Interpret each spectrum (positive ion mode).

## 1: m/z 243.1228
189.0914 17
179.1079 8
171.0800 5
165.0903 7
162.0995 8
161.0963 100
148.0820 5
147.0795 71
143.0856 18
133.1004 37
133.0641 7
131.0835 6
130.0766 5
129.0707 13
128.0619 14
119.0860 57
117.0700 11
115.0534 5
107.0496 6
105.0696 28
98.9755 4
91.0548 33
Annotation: Losses from the precursor: 3 H2O to 189.0914. Fragments with one fitting formula: 133.1004 C10H13+, 119.0860 C9H11+, 107.0496 C7H7O+, 105.0696 C8H9+, 91.0548 C7H7+. Possible markers: 91.0548 (benzyl or tropylium). RT 185 s.

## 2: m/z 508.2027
167.0902 9
166.0863 100 C9H12NO2+
163.0590 4 C6H11O5+
149.0579 6
145.0493 6 C6H9O4+
131.0508 5
127.0408 5
121.0825 10
120.0804 77 C8H10N+
91.0390 6 C3H7O3+
85.0269 5
Annotation: Ion formula probably C21H34NO13+. This ion alone may not settle the call. RT 29 s.

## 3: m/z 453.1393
292.0925 6
291.0878 16
273.0755 8 C15H13O5+
207.0645 14 C11H11O4+
188.0729 6
169.0535 5
165.0548 15 C9H9O3+
161.0625 7
147.0435 20 C9H7O2+
140.0417 12
139.0392 100 C7H7O3+
123.0434 35 C7H7O2+
Annotation: Tentatively Catechin 7-O-glucopyranoside, OCC1OC(Oc2cc(O)c3c(c2)OC(c2ccc(O)c(O)c2)C(O)C3)C(O)C(O)C1O or a related isomer (C21H24O11, [M+H]+). Class: Flavonoids. RT 48 s.
Chance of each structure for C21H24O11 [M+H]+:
- Catechin 7-O-glucopyranoside, OCC1OC(Oc2cc(O)c3c(c2)OC(c2ccc(O)c(O)c2)C(O)C3)C(O)C(O)C1O: 0.48
- Catechin-5-O-glucoside, OCC1OC(Oc2cc(O)cc3c2CC(O)C(c2ccc(O)c(O)c2)O3)C(O)C(O)C1O: 0.17
- Catechin 4'-O-glucopyranoside, OCC1OC(Oc2ccc(C3Oc4cc(O)cc(O)c4CC3O)cc2O)C(O)C(O)C1O: 0.07
- Catechin 3'-glucoside, OCC1OC(Oc2cc(C3Oc4cc(O)cc(O)c4CC3O)ccc2O)C(O)C(O)C1O: 0.05
- other: 0.23

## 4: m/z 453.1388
292.0874 4
291.0860 33 C15H15O6+
207.0630 16
166.0582 4
165.0540 20 C9H9O3+
147.0440 14 C9H7O2+
140.0430 8
139.0388 100 C7H7O3+
123.0443 26 C7H7O2+
Annotation: Tentatively Catechin 7-O-glucopyranoside, OCC1OC(Oc2cc(O)c3c(c2)OC(c2ccc(O)c(O)c2)C(O)C3)C(O)C(O)C1O or a related isomer (C21H24O11, [M+H]+). RT 69 s.
Chance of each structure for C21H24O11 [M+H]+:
- Catechin 7-O-glucopyranoside, OCC1OC(Oc2cc(O)c3c(c2)OC(c2ccc(O)c(O)c2)C(O)C3)C(O)C(O)C1O: 0.48
- Catechin-5-O-glucoside, OCC1OC(Oc2cc(O)cc3c2CC(O)C(c2ccc(O)c(O)c2)O3)C(O)C(O)C1O: 0.17
- Catechin 4'-O-glucopyranoside, OCC1OC(Oc2ccc(C3Oc4cc(O)cc(O)c4CC3O)cc2O)C(O)C(O)C1O: 0.07
- Catechin 3'-glucoside, OCC1OC(Oc2cc(C3Oc4cc(O)cc(O)c4CC3O)ccc2O)C(O)C(O)C1O: 0.05
- other: 0.23

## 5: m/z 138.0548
138.0541 100 C7H8NO2+ (precursor)
136.0615 43
136.0380 4
125.0449 4
120.0366 9
119.0351 60
110.0600 20 C6H8NO+
109.0503 5
96.0443 12 C5H6NO+
94.0653 41 C6H8N+
93.0566 13 C6H7N+•
92.0502 41 C6H6N+
92.0246 8 C6H4O+•
78.0363 4
Annotation: Composition C7H8NO2+; not identified further. Class: Pyridines and derivatives. A better scan would help confirm this. RT 17 s.

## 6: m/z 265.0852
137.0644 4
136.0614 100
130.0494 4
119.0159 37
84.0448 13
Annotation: Composition C9H17N2O5S+; not identified further. A better scan would help confirm this. RT 22 s.

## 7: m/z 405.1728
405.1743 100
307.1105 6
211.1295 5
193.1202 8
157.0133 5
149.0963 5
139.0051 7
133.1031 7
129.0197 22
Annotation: Fragments with one fitting formula: 157.0133 C6H5O5+, 149.0963 C10H13O+. RT 202 s.

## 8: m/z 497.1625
497.1630 100 C21H30NaO12+ (precursor)
383.0998 6
336.0981 9
335.0955 70
333.0789 23 C11H18NaO10+
331.0341 5
319.0484 14
291.0412 6
186.0609 5
185.0577 26 C10H10NaO2+
164.0760 5
163.0746 21 C10H11O2+
132.0532 12
131.0488 99 C9H7O+
103.0543 15 C8H7+
Annotation: C21H30NaO12+; most likely C21H30O12 as [M+Na]+. No structure assigned. RT 199 s.
Chance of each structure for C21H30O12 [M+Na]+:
- COc1cc(C=CCOC2OC(COC3OCC(O)(CO)C3O)C(O)C(O)C2O)ccc1O: 0.14
- other: 0.86

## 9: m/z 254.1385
195.1129 13
195.0643 6 C10H11O4+
177.0554 9 C10H9O3+
154.0570 6
153.0549 100 C8H9O3+
150.0651 4
149.0581 61
125.0596 34 C7H9O2+
121.0660 4
119.0491 6 C8H7O+
93.0343 12 C6H5O+
Annotation: Ion formula probably C13H20NO4+. A better scan would help confirm this. RT 28 s.

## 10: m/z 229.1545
229.1542 86 C11H21N2O3+ (precursor)
143.0883 5
142.0859 100 C7H12NO2+
124.0746 4
114.0919 5 C6H12NO+
114.0559 11
96.0807 6 C6H10N+
70.0655 9 C4H8N+
Annotation: [M]+ of C11H21N2O3; best candidate, uncertain: Tmap, CC(C(=O)N1CCCC1C(=O)[O-])[N+](C)(C)C. RT 20 s.
Chance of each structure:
- Tmap, CC(C(=O)N1CCCC1C(=O)[O-])[N+](C)(C)C as [M]+: 0.69
- C[N+](C)(C)CCC(=O)N1CCCC1C(=O)O as [M]+ (in silico): 0.03
- other: 0.28

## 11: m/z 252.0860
206.0824 6
188.0684 7
146.0599 44 C9H8NO+
128.0497 8 C9H6N+
121.0843 10
120.0806 100 C8H10N+
118.0666 11
103.0544 10 C8H7+
Annotation: [M+H]+ of C12H13NO5; best candidate, uncertain: n-carboxyacetyl-d-phenylalanine, O=C(O)CC(=O)NC(Cc1ccccc1)C(=O)O. RT 191 s.
Chance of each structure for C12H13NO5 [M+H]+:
- n-carboxyacetyl-d-phenylalanine, O=C(O)CC(=O)NC(Cc1ccccc1)C(=O)O: 0.52
- other: 0.48

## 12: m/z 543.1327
543.1323 100 C21H28NaO15+ (precursor)
383.0826 1
382.0832 3
381.0791 22 C15H18NaO10+
363.0717 1
205.1205 2 C11H18NaO2+
200.0515 3
199.0552 5
198.0525 26 C9H10O5+•
Annotation: C21H28NaO15+; most likely C21H28O15 as [M+Na]+. No structure assigned. A better scan would help confirm this. RT 15 s.

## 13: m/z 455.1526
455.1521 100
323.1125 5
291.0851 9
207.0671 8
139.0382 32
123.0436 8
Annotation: No confident match or formula. RT 131 s.

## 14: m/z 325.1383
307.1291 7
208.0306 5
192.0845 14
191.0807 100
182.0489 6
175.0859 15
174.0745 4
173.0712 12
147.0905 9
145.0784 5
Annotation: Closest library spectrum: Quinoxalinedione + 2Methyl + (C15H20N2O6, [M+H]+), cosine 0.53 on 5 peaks; too weak to name it. RT 192 s.

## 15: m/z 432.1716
305.0652 4
245.0520 5
163.0622 8
146.0533 4
145.0487 39 C6H9O4+
128.0418 6
127.0393 66 C6H7O3+
115.0389 6 C5H7O3+
97.0296 13
90.0552 100
85.0290 19 C4H5O2+
Annotation: Ion formula probably C15H30NO13+. RT 16 s.

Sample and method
Source given for the study: food metagenome
Instrument: maXis
Sample metadata: extract: ethanol-water (19:1); food category: food_source_plant; material: Cashew_nuts_NFS; setting: solid material, frozen; method: C18 reverse phase UHPLC, ESI positive, Bruker maXis impact HD
Title: GFOP - Food - Beverage - Data set 1
MassIVE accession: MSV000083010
